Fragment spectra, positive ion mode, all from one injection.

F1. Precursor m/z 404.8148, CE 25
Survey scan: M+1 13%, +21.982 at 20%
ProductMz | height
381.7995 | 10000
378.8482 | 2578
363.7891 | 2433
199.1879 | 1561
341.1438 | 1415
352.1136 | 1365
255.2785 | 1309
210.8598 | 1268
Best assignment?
Reads as inorganic or metal-containing ion. Observed at 940 s.

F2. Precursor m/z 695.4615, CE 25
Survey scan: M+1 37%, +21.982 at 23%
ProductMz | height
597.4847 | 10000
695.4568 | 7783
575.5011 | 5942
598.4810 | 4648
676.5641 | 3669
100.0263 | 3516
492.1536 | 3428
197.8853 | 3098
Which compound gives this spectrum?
Tentative composition C37H69NaO8P+. Observed at 1059 s.

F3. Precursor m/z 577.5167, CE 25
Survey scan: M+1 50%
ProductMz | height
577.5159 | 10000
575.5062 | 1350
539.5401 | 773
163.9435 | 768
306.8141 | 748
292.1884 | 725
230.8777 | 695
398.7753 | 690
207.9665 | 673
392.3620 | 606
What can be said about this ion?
Reads as inorganic or metal-containing ion. Observed at 1115 s.

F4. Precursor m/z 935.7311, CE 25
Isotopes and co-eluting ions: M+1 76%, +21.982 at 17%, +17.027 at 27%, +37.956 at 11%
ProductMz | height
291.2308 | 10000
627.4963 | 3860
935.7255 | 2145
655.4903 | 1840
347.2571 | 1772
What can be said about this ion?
Tentative composition C59H99O8+. Observed at 1543 s.
Annotated peaks: 291.2308 C19H31O2+; 347.2571 C22H35O3+; 627.4963 C40H67O5+; 655.4903 C41H67O6+; 935.7255 C59H99O8+ precursor

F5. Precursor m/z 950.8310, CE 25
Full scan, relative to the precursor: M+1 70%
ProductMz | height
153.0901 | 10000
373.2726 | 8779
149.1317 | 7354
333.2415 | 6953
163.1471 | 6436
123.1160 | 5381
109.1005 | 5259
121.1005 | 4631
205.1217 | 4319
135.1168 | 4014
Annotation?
No confident formula. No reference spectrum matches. Observed at 1710 s.

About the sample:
Organism or sample type: Hevea brasiliensis
Mass spectrometer: Thermo LTQ XL
Material: latex
Method: positive mode, reversed phase C18
Strain: RRIM 600
Run details: species: H. brasiliensis RRIM 600; chromatography: Reversed phase; CERI L-column3 C18 Metal-Free column (100 x 2mm, 2µm); sample source: Latex
Dataset: Comprehensive lipidomic analysis of six Hevea species and varieties related to latex biosynthesis
Repository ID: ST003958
